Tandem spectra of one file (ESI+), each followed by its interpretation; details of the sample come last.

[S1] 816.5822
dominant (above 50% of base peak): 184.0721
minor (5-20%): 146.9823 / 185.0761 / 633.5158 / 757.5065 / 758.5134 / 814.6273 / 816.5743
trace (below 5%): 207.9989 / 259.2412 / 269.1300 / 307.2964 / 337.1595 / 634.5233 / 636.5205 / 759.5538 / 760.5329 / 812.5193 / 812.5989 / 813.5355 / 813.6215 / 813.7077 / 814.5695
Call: A weak lead: PC O-40:8, C48H82NO7P, [M+H]+. A better scan would help confirm this. Confidence 0.63. RT 12.7 min.
Peak formulas, by exact mass: m/z 758.5134 C44H73NO7P+ (loss of C4H10)

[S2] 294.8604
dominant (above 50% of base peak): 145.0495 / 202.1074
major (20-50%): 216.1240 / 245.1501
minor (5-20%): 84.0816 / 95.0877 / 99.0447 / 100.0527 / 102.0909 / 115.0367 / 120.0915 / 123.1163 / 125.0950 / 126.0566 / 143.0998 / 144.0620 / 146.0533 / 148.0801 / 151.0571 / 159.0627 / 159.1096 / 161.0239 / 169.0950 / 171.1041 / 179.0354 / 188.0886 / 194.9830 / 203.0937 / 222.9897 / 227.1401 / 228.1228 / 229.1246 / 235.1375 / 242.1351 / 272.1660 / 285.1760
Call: Fragments with one fitting formula: 84.0816 C5H10N+. No confident formula. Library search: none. RT 3.6 min.

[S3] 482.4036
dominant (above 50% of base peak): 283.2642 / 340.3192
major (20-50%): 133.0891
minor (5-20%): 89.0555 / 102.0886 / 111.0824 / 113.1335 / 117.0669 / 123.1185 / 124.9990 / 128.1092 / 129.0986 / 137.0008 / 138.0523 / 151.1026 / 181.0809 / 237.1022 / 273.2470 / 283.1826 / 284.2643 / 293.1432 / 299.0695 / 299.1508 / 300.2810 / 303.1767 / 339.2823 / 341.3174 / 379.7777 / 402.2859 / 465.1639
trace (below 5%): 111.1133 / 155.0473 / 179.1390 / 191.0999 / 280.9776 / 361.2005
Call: Ion formula probably C25H56NO7+. The call may need more than this one scan. RT 8.0 min.

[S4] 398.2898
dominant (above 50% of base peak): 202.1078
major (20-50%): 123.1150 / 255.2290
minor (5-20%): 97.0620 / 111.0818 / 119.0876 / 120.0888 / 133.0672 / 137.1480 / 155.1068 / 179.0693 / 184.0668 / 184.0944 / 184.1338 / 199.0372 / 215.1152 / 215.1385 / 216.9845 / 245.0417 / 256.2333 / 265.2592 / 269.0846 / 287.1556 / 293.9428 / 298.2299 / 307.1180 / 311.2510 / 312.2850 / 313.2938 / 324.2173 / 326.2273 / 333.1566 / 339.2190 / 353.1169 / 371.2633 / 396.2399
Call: Ion formula probably C22H40NO5+. Confidence 0.60. RT 7.0 min.
Peak formulas, by exact mass: m/z 324.2173 C18H30NO4+ (loss of C4H10O) | m/z 255.2290 C16H31O2+ | m/z 202.1078 C9H16NO4+ | m/z 184.1338 C10H18NO2+ | m/z 179.0693 C10H11O3+ | m/z 155.1068 C9H15O2+ | m/z 123.1150 C9H15+

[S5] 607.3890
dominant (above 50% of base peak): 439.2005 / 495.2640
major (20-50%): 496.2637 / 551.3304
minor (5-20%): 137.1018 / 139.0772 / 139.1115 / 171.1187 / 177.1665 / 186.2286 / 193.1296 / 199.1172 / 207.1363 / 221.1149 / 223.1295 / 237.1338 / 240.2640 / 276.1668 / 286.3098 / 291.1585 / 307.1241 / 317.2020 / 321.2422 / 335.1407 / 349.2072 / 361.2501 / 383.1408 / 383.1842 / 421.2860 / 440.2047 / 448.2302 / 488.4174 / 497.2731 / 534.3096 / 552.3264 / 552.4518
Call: Likely formula C38H55O4P ([M+H]+, ion C38H56O4P+). Class: Organic phosphoric acids and derivatives. Confidence 0.78. RT 11.6 min.
Peak formulas, by exact mass: m/z 551.3304 C34H48O4P+ (loss of C4H8) | m/z 495.2640 C30H40O4P+ | m/z 439.2005 C26H32O4P+ | m/z 421.2860 C25H42O3P+ | m/z 383.1408 C22H24O4P+ | m/z 335.1407 C18H24O4P+ | m/z 139.1115 C9H15O+
Structure candidates for C38H55O4P [M+H]+, most likely first: CC(C)(C)c1ccc(OP(=O)(Oc2ccc(C(C)(C)C)cc2C(C)(C)C)Oc2ccc(C(C)(C)C)cc2C(C)(C)C)cc1 (in silico) 0.20 | other 0.80

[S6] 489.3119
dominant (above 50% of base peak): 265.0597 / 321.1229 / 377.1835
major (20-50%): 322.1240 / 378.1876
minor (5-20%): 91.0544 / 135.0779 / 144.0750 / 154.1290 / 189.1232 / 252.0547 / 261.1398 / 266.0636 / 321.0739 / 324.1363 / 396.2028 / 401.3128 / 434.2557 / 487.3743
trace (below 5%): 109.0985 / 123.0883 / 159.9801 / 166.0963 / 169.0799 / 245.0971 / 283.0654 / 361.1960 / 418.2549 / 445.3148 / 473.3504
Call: Ion formula probably C29H46O4P+. Another ion of the same compound would help confirm this. Confidence 0.74. RT 9.9 min.
Peak formulas, by exact mass: m/z 377.1835 C21H30O4P+ | m/z 321.1229 C17H22O4P+ | m/z 265.0597 C13H14O4P+ | m/z 245.0971 C18H13O+ | m/z 91.0544 C7H7+

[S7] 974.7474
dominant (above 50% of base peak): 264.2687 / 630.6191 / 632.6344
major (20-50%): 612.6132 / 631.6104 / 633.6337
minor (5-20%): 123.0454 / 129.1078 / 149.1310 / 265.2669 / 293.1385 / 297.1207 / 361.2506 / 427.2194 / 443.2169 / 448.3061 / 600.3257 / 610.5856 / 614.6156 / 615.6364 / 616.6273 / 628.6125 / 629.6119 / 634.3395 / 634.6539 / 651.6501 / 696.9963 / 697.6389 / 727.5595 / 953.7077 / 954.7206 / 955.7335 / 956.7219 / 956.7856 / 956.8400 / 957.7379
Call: Probably Hex2Cer 42:1;O2, C54H103NO13, as [M+H]+. Confidence 0.83. RT 7.3 min.
Peak formulas, by exact mass: m/z 727.5595 C38H79O12+ | m/z 634.6539 C42H84NO2+ | m/z 632.6344 C42H82NO2+ | m/z 630.6191 C42H80NO2+ | m/z 629.6119 C39H81O5+ | m/z 615.6364 C43H83O+ | m/z 448.3061 C26H42NO5+ | m/z 443.2169 C29H31O4+ | m/z 361.2506 C26H33O+ | m/z 293.1385 C16H21O5+ | m/z 264.2687 C18H34N+ | m/z 149.1310 C11H17+

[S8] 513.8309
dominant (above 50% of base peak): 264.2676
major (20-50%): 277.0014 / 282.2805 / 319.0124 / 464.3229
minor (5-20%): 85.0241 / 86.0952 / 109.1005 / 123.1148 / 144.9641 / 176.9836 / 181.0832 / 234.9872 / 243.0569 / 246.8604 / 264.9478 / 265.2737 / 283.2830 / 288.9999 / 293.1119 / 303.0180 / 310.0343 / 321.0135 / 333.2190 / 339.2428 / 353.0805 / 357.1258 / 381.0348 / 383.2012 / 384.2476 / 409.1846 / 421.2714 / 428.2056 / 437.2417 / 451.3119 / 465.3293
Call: Fragments with one fitting formula: 86.0952 C5H12N+. No confident formula. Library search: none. RT 13.4 min.

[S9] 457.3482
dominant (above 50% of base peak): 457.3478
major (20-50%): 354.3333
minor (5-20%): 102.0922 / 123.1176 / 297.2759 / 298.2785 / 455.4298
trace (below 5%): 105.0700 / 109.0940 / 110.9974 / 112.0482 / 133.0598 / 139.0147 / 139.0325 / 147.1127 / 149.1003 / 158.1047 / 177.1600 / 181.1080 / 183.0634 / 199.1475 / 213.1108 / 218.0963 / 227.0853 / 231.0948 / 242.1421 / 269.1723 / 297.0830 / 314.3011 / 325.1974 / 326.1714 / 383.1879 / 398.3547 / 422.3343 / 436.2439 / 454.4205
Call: Fragments with one fitting formula: 123.1176 C9H15+, 105.0700 C8H9+, 102.0922 C5H12NO+. No confident formula. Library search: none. RT 8.4 min.

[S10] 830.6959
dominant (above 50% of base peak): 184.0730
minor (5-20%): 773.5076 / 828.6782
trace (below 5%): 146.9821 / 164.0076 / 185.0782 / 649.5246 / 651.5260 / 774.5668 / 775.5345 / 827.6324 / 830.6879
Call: Likely formula C48H96NO7P ([M+H]+, ion C48H97NO7P+). Class: Glycerophospholipids. Confidence 0.81. RT 10.9 min.

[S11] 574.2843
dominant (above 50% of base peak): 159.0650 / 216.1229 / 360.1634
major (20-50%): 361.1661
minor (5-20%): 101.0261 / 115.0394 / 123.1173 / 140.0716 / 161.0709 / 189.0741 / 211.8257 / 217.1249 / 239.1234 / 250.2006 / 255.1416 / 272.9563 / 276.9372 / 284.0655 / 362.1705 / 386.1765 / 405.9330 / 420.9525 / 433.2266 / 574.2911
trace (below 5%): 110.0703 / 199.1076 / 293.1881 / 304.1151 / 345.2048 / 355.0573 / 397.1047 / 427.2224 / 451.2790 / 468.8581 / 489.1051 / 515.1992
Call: Fragments with one fitting formula: 140.0716 C7H10NO2+, 123.1173 C9H15+. No confident formula. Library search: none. RT 4.4 min.

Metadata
Organism: Homo sapiens
MS platform: maXis
Preparation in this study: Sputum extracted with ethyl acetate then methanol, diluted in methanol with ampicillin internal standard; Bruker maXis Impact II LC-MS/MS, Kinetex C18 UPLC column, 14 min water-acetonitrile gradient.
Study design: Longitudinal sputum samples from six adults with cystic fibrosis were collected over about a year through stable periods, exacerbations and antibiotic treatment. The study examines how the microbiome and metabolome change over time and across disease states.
Sample: material: sputum; clinical group: cystic fibrosis; method: Bruker maXis Impact II, C18 reversed-phase LC-MS/MS; extract: ethyl acetate and methanol
Study: Longitudinal CF Sputum Samples
Tags: Cystic Fibrosis
